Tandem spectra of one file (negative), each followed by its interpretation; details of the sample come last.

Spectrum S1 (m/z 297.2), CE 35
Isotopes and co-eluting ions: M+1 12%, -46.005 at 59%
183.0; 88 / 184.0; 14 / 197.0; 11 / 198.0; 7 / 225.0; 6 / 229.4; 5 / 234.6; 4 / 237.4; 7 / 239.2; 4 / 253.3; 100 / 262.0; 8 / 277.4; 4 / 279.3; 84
Ion formula probably C18H33O3-. A better scan would help confirm this. RT = 90.0 min

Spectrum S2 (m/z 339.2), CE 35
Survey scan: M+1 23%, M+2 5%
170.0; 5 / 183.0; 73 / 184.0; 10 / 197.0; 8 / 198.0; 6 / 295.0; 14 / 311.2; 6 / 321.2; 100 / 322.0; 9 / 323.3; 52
Ion formula probably C23H31O2-. The call may need more than this one scan. RT = 90.0 min

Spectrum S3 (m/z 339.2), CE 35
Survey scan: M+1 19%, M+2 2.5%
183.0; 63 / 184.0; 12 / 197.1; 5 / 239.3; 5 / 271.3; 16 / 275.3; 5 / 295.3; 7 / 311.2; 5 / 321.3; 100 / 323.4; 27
Ion formula probably C23H31O2-. The call may need more than this one scan. RT = 92.9 min

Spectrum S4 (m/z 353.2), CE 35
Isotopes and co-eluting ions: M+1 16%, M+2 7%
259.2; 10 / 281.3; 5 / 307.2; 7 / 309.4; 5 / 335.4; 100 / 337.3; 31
Ion formula probably C23H29O3-. The call may need more than this one scan. RT = 92.3 min

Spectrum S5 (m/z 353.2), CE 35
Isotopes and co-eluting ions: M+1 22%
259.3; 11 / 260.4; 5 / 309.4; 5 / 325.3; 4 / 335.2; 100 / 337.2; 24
Ion formula probably C23H29O3-. The call may need more than this one scan. RT = 89.7 min

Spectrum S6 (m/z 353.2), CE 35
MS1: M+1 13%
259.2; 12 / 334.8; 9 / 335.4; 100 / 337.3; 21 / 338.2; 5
Ion formula probably C23H29O3-. The call may need more than this one scan. RT = 89.2 min

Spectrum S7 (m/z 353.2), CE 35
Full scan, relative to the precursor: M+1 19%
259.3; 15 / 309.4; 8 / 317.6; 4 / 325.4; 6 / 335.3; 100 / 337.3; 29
Ion formula probably C23H29O3-. The call may need more than this one scan. RT = 90.7 min

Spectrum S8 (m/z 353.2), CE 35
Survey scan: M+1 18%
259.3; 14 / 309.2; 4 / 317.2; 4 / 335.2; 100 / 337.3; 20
Ion formula probably C23H29O3-. The call may need more than this one scan. RT = 91.3 min

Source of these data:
Acquired on: LTQ-FT (Thermo Fisher Scientific)
Run details: a blank or control run
Study: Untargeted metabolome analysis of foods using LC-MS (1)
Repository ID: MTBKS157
